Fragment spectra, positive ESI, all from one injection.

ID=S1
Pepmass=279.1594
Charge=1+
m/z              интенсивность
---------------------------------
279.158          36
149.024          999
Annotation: [M+H]+ of C16H22O4; a weak lead is Dibutyl phthalate, CCCCOC(=O)c1ccccc1C(=O)OCCCC or something close to it. Likely class: Benzene and substituted derivatives. RT 10.3 min.
Peak assignments: 149.024 C8H5O3+; 279.158 C16H23O4+ (precursor)
Possible structures for C16H22O4 [M+H]+ (probability): 52% Dibutyl phthalate, CCCCOC(=O)c1ccccc1C(=O)OCCCC; 7% Diisobutyl phthalate, CC(C)COC(=O)c1ccccc1C(=O)OCC(C)C; 5% Octyl hydrogen phthalate, CCCCCCCCOC(=O)c1ccccc1C(=O)O; 36% not listed

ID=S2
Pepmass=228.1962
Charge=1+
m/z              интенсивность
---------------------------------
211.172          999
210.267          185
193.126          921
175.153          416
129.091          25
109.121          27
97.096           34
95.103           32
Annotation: Best ion formula, uncertain: C13H26NO2+. Much of the strong signal is not assigned to this ion. RT 10.3 min.

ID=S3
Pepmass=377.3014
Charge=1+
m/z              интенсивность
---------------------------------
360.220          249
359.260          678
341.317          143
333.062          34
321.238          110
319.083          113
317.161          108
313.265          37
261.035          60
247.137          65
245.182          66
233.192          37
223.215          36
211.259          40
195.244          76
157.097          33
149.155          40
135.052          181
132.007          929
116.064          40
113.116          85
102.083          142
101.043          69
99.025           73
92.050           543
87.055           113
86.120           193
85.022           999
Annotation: Neutral losses: C4H8 to 321.238. Fragments with one fitting formula: 92.050 C6H6N+, 87.055 C3H7N2O+. RT 10.3 min.

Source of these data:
Sample origin: Homo sapiens
Mass spectrometer: LTQ Velos ETD
Method: lipidomics LC-MS/MS positive mode
Clinical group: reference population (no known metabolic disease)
Material: cerebrospinal fluid
Project: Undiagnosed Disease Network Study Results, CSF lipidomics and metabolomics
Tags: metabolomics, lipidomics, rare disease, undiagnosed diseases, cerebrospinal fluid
